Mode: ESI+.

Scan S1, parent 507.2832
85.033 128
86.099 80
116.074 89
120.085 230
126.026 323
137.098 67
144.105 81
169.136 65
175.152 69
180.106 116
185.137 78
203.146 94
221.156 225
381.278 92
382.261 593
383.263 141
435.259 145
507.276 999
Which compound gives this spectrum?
Small ions: 169.136 C9H17N2O+, 137.098 C9H13O+. Formula: undetermined. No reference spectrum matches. It comes off at 4.3 min.

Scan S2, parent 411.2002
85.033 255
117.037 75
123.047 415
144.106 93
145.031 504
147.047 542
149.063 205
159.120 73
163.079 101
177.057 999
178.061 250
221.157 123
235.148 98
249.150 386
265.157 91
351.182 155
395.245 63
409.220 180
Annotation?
Precursor loses C2H4O2 to 351.182, C6H10O5 to 249.150. Formula: undetermined. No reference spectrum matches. It comes off at 4.4 min.

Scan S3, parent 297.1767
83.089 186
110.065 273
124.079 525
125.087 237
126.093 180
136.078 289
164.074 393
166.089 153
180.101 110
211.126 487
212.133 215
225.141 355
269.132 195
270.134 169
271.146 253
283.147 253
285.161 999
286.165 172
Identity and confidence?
Small ions: 126.093 C7H12NO+. Formula: undetermined. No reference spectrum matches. It comes off at 4.4 min.

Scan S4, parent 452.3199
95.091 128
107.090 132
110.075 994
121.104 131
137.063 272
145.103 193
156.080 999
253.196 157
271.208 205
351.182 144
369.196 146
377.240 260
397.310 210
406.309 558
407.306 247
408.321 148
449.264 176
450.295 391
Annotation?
Formula: undetermined. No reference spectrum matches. It comes off at 4.6 min.

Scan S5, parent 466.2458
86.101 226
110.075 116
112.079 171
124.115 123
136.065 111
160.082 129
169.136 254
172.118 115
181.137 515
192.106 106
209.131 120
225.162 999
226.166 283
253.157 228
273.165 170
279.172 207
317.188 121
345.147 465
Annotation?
Small ions: 169.136 C9H17N2O+. Formula: undetermined. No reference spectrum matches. It comes off at 4.7 min.

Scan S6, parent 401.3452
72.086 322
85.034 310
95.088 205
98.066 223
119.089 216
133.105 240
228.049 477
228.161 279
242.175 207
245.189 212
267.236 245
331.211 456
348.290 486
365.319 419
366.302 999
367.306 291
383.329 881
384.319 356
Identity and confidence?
Precursor loses NH3 to 384.319. Formula: undetermined. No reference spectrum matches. It comes off at 4.8 min.

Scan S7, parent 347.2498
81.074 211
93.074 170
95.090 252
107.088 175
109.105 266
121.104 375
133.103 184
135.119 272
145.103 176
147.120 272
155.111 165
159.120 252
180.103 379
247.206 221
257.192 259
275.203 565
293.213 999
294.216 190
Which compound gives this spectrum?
Small ions: 133.103 C10H13+. Formula: undetermined. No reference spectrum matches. It comes off at 4.9 min.

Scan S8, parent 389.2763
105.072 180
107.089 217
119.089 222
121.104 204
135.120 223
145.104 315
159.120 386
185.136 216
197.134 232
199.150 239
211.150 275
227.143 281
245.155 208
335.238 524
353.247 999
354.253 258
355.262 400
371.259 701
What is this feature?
Formula: undetermined. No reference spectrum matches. It comes off at 4.9 min.

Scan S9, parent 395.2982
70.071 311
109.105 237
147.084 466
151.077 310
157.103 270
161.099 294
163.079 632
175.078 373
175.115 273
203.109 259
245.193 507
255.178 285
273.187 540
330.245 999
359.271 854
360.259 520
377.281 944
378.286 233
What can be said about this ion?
Precursor loses H2O + NH3 to 360.259. Formula: undetermined. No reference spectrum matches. It comes off at 5.0 min.

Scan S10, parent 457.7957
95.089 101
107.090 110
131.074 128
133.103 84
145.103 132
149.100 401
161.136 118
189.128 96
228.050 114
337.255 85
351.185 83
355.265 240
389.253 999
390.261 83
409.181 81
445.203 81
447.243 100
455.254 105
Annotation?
Formula: undetermined. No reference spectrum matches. It comes off at 5.1 min.

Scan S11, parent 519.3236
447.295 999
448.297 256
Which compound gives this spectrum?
Ranked ion formulas (unconfirmed): C32H43N2O4+ 0.12. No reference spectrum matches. It comes off at 5.2 min.

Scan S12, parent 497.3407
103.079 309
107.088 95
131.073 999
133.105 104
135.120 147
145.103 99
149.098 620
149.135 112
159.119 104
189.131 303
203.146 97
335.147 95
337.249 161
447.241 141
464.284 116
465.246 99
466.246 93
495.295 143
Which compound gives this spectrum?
Small ions: 149.135 C11H17+, 145.103 C11H13+. Formula: undetermined. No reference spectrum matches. It comes off at 5.3 min.

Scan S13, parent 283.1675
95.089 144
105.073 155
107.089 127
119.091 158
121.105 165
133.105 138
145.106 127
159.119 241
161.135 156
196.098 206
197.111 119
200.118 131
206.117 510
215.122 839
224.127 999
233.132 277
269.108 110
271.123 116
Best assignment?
Tentative composition C14H23N2O4+. Another ion of the same compound would help confirm this. Some main peaks are unassigned, so the spectrum may be mixed. It comes off at 5.3 min.

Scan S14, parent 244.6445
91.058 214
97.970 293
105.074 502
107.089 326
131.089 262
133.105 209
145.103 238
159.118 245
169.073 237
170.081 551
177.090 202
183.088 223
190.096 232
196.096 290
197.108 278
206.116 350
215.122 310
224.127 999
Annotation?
Formula: undetermined. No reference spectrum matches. It comes off at 5.5 min.

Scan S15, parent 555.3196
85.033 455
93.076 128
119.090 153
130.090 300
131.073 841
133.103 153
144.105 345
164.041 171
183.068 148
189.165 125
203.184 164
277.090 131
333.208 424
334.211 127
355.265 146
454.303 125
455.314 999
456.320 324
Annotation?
Formula: undetermined. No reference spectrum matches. It comes off at 5.5 min.

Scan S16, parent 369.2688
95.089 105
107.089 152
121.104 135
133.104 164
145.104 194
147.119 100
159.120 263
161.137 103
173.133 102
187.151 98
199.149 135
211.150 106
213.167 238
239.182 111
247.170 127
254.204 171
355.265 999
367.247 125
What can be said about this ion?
Formula: undetermined. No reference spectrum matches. It comes off at 5.6 min.

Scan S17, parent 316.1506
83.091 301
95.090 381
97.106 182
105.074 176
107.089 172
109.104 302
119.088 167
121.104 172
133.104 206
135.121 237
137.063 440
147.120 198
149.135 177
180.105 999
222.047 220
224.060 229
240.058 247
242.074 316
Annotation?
Formula: undetermined. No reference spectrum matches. It comes off at 5.6 min.

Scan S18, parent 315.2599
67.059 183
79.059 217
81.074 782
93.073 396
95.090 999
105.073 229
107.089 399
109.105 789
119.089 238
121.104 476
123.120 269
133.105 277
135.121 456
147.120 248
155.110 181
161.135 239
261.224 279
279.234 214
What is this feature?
Formula: undetermined. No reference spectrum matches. It comes off at 5.8 min.

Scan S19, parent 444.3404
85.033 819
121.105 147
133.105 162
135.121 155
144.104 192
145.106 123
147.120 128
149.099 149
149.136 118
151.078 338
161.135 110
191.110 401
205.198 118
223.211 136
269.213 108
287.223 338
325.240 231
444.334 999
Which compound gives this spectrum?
Small ions: 144.104 C7H14NO2+. Formula: undetermined. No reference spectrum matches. It comes off at 6.0 min.

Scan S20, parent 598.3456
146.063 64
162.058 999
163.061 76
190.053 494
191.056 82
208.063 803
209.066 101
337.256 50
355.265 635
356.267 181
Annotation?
Ranked ion formulas (unconfirmed): C31H52NO8S+ 0.11. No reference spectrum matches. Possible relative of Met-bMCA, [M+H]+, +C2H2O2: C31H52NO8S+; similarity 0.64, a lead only. It comes off at 6.0 min.

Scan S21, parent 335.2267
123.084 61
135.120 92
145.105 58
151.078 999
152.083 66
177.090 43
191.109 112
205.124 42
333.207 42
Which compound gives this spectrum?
Ranked ion formulas (unconfirmed): C17H35O4S+ 0.14. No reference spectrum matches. It comes off at 6.1 min.

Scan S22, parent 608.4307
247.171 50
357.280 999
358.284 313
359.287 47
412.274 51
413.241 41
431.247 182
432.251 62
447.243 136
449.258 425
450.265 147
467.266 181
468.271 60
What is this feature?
Ranked ion formulas (unconfirmed): C33H58N3O7+ 0.22. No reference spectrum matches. It comes off at 6.3 min.

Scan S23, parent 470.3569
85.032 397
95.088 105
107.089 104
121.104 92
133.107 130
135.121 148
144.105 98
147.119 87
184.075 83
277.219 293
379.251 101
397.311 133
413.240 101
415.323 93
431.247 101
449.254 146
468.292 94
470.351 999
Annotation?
Small ions: 147.119 C11H15+. Formula: undetermined. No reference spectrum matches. It comes off at 6.3 min.

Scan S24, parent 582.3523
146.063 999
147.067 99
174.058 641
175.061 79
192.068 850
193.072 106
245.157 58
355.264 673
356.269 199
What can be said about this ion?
Tentative composition C30H50N3O6S+. The selected precursor is its M+2 isotope peak. It comes off at 6.3 min.

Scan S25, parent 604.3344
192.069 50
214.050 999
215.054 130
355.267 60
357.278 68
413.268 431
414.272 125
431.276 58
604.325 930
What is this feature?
Tentative composition C34H47NNaO7+. It comes off at 6.3 min.
Candidates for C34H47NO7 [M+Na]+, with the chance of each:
- CC(CCC(=O)O)C1CCC2C3C(O)CC4CC(OC(=O)CC5C(=O)Nc6ccccc65)CCC4(C)C3CC(O)C12C (in silico) (23%)
- none of these (77%)
Fragment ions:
- 355.267 C24H35O2+
- 604.325 C34H47NNaO7+ (precursor)

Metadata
Organism: Mus musculus
MS platform: impact
Preparation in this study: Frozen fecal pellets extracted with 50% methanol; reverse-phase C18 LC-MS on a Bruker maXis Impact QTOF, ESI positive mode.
Time: day 64 post-infection
Latitude and longitude as deposited: 32.84 N, 117.26 W
Material: feces
Method: LC-MS C18 positive ESI, maXis Impact
Treatment: Trypanosoma cruzi infection (CL+Luc)
Extract: 50% methanol
Infection phase: post
Health: Chagas disease (infected)
Tags: Chagas, fecal, Trypanosoma cruzi
